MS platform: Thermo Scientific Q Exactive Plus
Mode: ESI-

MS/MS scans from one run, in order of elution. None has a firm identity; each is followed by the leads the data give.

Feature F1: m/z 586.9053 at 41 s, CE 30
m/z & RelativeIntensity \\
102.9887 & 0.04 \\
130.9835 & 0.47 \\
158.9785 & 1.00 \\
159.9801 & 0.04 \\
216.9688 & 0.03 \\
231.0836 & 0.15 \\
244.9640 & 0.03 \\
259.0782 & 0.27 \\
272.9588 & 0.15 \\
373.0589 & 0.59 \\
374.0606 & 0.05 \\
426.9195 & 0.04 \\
Reads as inorganic or metal-containing ion. A better scan would help confirm this.

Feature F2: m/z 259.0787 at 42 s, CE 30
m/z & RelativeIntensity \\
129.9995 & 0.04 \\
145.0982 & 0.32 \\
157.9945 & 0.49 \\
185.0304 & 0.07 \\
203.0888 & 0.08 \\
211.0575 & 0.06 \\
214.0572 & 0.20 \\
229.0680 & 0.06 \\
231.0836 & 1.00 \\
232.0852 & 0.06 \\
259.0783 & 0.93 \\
Losses from the precursor: CO to 231.0836, CH3NO to 214.0572. No formula scored well. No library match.

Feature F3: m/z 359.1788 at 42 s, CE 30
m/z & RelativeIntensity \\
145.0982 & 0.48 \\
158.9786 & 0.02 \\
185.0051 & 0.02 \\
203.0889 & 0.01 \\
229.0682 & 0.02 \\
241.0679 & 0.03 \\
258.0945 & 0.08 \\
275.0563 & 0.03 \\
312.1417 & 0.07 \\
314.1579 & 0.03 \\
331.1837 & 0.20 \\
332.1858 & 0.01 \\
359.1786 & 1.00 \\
Losses from the precursor: CO to 331.1837. No formula scored well. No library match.
